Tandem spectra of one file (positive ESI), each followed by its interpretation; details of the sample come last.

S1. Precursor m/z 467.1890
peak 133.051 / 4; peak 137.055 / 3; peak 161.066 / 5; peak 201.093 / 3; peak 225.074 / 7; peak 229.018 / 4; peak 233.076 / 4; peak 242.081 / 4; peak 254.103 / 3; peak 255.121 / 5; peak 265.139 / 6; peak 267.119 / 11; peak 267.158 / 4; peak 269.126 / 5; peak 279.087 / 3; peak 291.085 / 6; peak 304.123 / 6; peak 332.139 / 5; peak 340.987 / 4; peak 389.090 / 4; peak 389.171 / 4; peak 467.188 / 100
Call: Tentative composition C21H32NaO10+. Another ion of the same compound would help confirm this. Elutes at 1.6 min.

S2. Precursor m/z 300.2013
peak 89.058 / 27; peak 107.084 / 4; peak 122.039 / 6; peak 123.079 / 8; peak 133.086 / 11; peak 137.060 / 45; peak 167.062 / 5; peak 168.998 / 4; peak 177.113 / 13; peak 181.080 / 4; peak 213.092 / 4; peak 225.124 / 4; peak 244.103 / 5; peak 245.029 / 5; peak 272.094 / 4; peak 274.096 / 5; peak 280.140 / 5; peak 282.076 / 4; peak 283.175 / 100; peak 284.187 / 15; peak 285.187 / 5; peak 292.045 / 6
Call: Tentative composition C12H30NO7+. Elutes at 1.5 min.
Assigned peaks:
283.175 = C12H27O7+ loss of NH3
137.060 = C8H9O2+
133.086 = C6H13O3+
123.079 = C8H11O+
Candidates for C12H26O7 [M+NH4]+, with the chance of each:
Hexaethylene glycol, OCCOCCOCCOCCOCCOCCO (0.30)
none of these (0.70)

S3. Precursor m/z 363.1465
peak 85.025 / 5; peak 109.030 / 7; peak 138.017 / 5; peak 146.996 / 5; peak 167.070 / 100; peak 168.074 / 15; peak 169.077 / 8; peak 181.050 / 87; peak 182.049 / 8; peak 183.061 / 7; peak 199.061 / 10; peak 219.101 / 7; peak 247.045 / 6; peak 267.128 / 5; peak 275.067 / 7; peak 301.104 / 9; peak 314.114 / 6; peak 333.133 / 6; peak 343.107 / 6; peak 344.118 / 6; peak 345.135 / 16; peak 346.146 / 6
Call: Tentative composition C19H24ClN2O3+. Class: Diazinanes. Elutes at 1.6 min.
Assigned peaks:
345.135 = C19H22ClN2O2+ loss of H2O
219.101 = C13H15O3+
199.061 = C12H9NO2+•
167.070 = C9H11O3+
146.996 = C4H4ClN2O2+
Candidates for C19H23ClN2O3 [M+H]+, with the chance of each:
COc1cc(CN2CCN(c3cccc(Cl)c3)CC2)cc(O)c1OC (in silico) (0.11)
O=C(O)C1C2CCC(C2)C1C(=O)N1CCN(c2ccc(Cl)cc2)CC1 (0.03)
COc1cc(CN2CCN(c3ccc(Cl)cc3)CC2)cc(OC)c1O (0.03)
none of these (0.83)

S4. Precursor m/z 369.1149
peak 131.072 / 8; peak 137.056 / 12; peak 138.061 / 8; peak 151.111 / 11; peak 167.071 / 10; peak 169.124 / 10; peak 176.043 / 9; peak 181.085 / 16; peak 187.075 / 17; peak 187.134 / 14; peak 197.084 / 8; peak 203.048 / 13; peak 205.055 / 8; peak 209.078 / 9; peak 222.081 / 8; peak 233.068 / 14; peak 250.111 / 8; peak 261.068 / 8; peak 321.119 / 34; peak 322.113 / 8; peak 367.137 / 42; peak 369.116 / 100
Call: Tentative composition C15H22NaO9+. This scan alone may not settle the call. Elutes at 1.7 min.

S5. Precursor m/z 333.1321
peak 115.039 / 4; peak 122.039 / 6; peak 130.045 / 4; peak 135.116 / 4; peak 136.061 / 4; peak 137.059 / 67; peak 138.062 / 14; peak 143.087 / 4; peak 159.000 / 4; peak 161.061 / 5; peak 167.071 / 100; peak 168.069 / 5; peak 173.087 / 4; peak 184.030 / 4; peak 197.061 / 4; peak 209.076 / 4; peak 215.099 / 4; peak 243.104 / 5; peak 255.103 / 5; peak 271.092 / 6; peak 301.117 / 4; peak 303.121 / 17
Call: Tentative composition C18H21O6+. This scan alone may not settle the call. Elutes at 1.6 min.
Assigned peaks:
167.071 = C9H11O3+
137.059 = C8H9O2+
115.039 = C5H7O3+

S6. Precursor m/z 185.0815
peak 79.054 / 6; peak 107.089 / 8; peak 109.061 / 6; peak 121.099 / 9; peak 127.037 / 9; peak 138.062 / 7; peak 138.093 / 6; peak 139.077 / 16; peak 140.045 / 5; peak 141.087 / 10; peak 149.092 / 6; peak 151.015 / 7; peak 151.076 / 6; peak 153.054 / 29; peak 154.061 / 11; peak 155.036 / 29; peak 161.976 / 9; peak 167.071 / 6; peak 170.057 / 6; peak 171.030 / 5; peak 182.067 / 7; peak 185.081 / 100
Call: Composition C9H13O4+; not identified further. This scan alone may not settle the call. Elutes at 1.7 min.

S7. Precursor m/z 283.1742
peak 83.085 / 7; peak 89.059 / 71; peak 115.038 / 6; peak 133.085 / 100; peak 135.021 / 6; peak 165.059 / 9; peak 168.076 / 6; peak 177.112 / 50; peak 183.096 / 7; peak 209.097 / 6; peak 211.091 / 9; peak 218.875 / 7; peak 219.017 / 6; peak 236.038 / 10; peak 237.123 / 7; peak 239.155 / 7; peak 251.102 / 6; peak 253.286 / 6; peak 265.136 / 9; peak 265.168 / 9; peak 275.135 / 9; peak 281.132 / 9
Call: Tentatively Hexaethylene glycol, OCCOCCOCCOCCOCCOCCO (C12H26O7, [M+H]+). Elutes at 1.5 min.
Assigned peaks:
177.112 = C8H17O4+
133.085 = C6H13O3+
115.038 = C5H7O3+
89.059 = C4H9O2+
83.085 = C6H11+
Candidates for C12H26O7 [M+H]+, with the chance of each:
Hexaethylene glycol, OCCOCCOCCOCCOCCOCCO (0.58)
none of these (0.42)

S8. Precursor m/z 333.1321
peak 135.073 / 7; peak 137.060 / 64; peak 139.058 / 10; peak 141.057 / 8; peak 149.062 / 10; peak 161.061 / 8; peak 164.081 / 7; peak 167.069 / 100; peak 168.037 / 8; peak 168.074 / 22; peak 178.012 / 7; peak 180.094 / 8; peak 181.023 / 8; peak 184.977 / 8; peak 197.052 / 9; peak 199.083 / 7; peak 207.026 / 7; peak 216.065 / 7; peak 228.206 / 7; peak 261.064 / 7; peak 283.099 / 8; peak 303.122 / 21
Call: Tentative composition C18H21O6+. Elutes at 1.5 min.
Assigned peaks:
303.122 = C17H19O5+ loss of CH2O
167.069 = C9H11O3+
137.060 = C8H9O2+
